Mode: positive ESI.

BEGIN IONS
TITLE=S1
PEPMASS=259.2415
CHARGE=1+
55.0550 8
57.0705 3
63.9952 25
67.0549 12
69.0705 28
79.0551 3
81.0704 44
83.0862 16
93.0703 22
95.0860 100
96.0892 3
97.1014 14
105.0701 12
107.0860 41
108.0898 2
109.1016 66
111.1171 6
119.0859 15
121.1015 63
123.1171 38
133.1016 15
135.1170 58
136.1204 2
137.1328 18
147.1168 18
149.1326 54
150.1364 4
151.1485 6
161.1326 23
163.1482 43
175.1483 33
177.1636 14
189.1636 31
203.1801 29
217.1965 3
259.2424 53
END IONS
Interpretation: Small ions: 163.1482 C12H19+, 161.1326 C12H17+, 151.1485 C11H19+, 149.1326 C11H17+, 147.1168 C11H15+, 137.1328 C10H17+, 135.1170 C10H15+, 133.1016 C10H13+, 123.1171 C9H15+, 119.0859 C9H11+, 111.1171 C8H15+, 109.1016 C8H13+, 107.0860 C8H11+, 105.0701 C8H9+, 97.1014 C7H13+, 95.0860 C7H11+, 93.0703 C7H9+, 83.0862 C6H11+, 81.0704 C6H9+, 69.0705 C5H9+, 67.0549 C5H7+. No formula scored well. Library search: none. Retention time: 9.6 min.

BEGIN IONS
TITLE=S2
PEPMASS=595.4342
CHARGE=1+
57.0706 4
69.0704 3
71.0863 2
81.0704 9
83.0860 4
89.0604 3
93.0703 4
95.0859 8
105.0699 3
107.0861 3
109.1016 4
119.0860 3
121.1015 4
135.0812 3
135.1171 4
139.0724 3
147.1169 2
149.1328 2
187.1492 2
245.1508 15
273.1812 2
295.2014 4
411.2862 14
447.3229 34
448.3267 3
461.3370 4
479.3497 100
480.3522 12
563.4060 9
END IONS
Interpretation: Small ions: 95.0859 C7H11+, 81.0704 C6H9+. No formula scored well. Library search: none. Retention time: 8.2 min.

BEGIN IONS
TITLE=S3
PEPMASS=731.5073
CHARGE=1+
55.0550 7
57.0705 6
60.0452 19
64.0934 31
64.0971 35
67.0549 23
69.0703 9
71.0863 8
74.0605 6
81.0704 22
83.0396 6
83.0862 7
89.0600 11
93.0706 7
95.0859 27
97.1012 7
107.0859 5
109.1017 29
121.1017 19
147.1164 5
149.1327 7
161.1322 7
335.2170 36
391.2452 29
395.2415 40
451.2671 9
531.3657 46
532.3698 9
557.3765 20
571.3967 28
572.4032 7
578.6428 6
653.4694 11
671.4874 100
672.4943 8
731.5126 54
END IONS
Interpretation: Small ions: 161.1322 C12H17+, 149.1327 C11H17+, 147.1164 C11H15+, 109.1017 C8H13+, 107.0859 C8H11+, 97.1012 C7H13+, 95.0859 C7H11+, 93.0706 C7H9+, 89.0600 C4H9O2+, 83.0862 C6H11+, 81.0704 C6H9+, 74.0605 C3H8NO+, 71.0863 C5H11+, 69.0703 C5H9+, 67.0549 C5H7+, 57.0705 C4H9+. No formula scored well. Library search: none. Retention time: 8.2 min.

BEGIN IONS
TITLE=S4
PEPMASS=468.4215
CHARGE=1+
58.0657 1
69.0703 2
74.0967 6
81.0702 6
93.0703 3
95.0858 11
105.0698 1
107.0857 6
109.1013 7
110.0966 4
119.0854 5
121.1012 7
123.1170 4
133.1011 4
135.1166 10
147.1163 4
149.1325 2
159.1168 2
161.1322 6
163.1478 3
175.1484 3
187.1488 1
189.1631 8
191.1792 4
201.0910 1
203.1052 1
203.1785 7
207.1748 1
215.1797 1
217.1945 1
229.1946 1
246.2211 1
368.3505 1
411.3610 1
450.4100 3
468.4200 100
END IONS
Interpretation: Small ions: 163.1478 C12H19+, 161.1322 C12H17+, 159.1168 C12H15+, 149.1325 C11H17+, 135.1166 C10H15+, 133.1011 C10H13+, 123.1170 C9H15+, 119.0854 C9H11+, 110.0966 C7H12N+, 109.1013 C8H13+, 107.0857 C8H11+, 105.0698 C8H9+, 95.0858 C7H11+, 93.0703 C7H9+, 81.0702 C6H9+, 74.0967 C4H12N+, 69.0703 C5H9+, 58.0657 C3H8N+. No formula scored well. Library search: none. Retention time: 9.6 min.

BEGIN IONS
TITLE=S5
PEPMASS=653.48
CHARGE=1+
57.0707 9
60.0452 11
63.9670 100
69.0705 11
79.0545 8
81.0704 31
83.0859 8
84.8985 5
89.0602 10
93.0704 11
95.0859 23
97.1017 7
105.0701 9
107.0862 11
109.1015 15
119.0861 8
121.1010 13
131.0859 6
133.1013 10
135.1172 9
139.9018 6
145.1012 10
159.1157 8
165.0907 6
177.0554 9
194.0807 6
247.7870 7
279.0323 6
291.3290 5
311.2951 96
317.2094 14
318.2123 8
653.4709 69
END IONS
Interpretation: Small ions: 145.1012 C11H13+, 135.1172 C10H15+, 133.1013 C10H13+, 131.0859 C10H11+, 119.0861 C9H11+, 109.1015 C8H13+, 107.0862 C8H11+, 105.0701 C8H9+, 97.1017 C7H13+, 95.0859 C7H11+, 93.0704 C7H9+, 89.0602 C4H9O2+, 83.0859 C6H11+, 81.0704 C6H9+, 79.0545 C6H7+, 69.0705 C5H9+. No formula scored well. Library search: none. Retention time: 8.6 min.

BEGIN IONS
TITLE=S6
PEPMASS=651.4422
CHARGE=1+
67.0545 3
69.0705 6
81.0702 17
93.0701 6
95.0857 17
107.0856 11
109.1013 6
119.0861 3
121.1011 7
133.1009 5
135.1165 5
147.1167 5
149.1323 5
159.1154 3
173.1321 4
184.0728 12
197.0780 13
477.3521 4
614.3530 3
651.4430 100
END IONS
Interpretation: Small ions: 173.1321 C13H17+, 149.1323 C11H17+, 147.1167 C11H15+, 135.1165 C10H15+, 133.1009 C10H13+, 119.0861 C9H11+, 109.1013 C8H13+, 107.0856 C8H11+, 95.0857 C7H11+, 93.0701 C7H9+, 81.0702 C6H9+, 69.0705 C5H9+, 67.0545 C5H7+. No formula scored well. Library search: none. Retention time: 8.2 min.

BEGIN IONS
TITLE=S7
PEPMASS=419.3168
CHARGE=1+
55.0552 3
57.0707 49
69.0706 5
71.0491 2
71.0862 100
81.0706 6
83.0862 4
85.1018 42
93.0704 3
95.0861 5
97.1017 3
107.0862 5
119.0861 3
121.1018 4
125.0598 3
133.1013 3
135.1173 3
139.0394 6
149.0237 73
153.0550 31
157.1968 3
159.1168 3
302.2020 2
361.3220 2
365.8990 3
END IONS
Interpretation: Small ions: 153.0550 C8H9O3+, 139.0394 C7H7O3+, 107.0862 C8H11+, 85.1018 C6H13+, 81.0706 C6H9+, 71.0862 C5H11+. No formula scored well. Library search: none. Retention time: 8.6 min.

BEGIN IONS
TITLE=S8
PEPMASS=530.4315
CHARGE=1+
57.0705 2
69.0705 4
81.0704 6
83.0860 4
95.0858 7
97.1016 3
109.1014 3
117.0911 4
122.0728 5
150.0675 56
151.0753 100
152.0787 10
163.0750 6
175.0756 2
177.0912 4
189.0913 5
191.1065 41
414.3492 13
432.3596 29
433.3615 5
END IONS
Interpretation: Small ions: 95.0858 C7H11+, 81.0704 C6H9+. No formula scored well. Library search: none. Retention time: 9.3 min.

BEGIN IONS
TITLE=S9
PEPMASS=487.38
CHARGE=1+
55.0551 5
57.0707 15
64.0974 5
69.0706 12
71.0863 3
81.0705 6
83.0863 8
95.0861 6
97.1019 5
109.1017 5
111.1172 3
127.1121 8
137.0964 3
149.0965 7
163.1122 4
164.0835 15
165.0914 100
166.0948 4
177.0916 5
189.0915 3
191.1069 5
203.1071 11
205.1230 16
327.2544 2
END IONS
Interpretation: Small ions: 165.0914 C10H13O2+, 149.0965 C10H13O+, 127.1121 C8H15O+, 109.1017 C8H13+, 97.1019 C7H13+, 95.0861 C7H11+, 83.0863 C6H11+, 81.0705 C6H9+, 69.0706 C5H9+. No formula scored well. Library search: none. Retention time: 8.7 min.

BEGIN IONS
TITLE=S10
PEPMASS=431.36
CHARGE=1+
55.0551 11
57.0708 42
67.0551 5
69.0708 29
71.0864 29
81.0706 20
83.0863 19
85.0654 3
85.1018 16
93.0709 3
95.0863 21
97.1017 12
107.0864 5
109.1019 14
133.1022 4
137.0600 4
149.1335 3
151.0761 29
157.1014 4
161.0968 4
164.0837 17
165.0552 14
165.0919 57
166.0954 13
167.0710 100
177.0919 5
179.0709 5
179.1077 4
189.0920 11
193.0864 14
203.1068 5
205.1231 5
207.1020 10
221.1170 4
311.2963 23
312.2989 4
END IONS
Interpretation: Small ions: 167.0710 C9H11O3+, 165.0919 C10H13O2+, 151.0761 C9H11O2+, 109.1019 C8H13+, 97.1017 C7H13+, 95.0863 C7H11+, 85.1018 C6H13+, 81.0706 C6H9+. No formula scored well. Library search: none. Retention time: 8.7 min.

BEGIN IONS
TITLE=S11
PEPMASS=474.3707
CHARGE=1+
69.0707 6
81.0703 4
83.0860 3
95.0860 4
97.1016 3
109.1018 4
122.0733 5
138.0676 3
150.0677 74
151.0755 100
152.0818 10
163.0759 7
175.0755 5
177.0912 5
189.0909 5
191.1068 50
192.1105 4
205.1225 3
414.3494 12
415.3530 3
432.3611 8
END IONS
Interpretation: No formula scored well. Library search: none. Retention time: 8.5 min.

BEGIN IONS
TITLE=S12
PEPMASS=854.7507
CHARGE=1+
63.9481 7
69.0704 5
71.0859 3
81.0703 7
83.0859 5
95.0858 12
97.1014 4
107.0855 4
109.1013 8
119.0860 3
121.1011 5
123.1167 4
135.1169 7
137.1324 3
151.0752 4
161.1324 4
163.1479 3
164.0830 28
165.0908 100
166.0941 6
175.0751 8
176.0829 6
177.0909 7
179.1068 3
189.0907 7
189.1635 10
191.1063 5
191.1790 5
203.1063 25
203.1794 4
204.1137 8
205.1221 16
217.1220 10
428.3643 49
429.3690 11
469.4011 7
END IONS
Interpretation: Small ions: 135.1169 C10H15+, 109.1013 C8H13+, 95.0858 C7H11+, 81.0703 C6H9+, 69.0704 C5H9+. No formula scored well. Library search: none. Retention time: 9.6 min.

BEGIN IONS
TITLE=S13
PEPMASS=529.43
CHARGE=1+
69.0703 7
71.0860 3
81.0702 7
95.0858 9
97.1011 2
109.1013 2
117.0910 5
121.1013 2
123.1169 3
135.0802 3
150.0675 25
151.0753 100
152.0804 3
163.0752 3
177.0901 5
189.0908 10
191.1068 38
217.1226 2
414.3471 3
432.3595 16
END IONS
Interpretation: Small ions: 117.0910 C6H13O2+, 95.0858 C7H11+, 81.0702 C6H9+, 69.0703 C5H9+. No formula scored well. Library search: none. Retention time: 9.3 min.

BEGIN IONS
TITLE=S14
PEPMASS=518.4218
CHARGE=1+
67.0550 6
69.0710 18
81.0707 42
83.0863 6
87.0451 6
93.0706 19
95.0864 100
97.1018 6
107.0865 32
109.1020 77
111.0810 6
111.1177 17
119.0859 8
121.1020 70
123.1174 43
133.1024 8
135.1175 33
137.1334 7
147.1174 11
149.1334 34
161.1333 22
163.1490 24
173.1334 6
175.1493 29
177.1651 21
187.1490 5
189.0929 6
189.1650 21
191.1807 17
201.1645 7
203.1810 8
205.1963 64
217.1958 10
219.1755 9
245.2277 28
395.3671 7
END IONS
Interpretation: Small ions: 173.1334 C13H17+, 161.1333 C12H17+, 147.1174 C11H15+, 135.1175 C10H15+, 123.1174 C9H15+, 119.0859 C9H11+, 111.0810 C7H11O+, 109.1020 C8H13+, 97.1018 C7H13+, 93.0706 C7H9+. No formula scored well. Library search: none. Retention time: 8.5 min.

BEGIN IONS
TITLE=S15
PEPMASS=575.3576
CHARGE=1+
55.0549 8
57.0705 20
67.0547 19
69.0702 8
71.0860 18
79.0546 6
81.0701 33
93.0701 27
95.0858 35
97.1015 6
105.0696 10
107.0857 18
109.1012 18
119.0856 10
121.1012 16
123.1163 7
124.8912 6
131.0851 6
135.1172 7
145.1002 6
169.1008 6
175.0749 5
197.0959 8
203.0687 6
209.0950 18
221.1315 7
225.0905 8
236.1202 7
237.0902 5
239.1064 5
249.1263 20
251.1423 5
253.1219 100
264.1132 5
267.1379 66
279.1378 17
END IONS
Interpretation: Small ions: 169.1008 C13H13+, 135.1172 C10H15+, 131.0851 C10H11+, 123.1163 C9H15+, 119.0856 C9H11+, 109.1012 C8H13+, 107.0857 C8H11+, 105.0696 C8H9+, 97.1015 C7H13+, 95.0858 C7H11+, 93.0701 C7H9+, 81.0701 C6H9+, 79.0546 C6H7+, 71.0860 C5H11+, 69.0702 C5H9+, 67.0547 C5H7+, 57.0705 C4H9+, 55.0549 C4H7+. No formula scored well. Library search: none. Retention time: 8.2 min.

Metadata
Source: Euphorbiaceae
MS platform: Q-Exactive Plus
Preparation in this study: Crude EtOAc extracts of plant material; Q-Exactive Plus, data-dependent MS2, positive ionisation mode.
Method: Q-Exactive Plus, ddMS2, positive mode
Extract: ethyl acetate
Material: plant crude extract
Setting: New Caledonia
Project: New Caledonian Euphorbiaceae part1
Keywords: euphorbiaceae, new-caledonia
Accession: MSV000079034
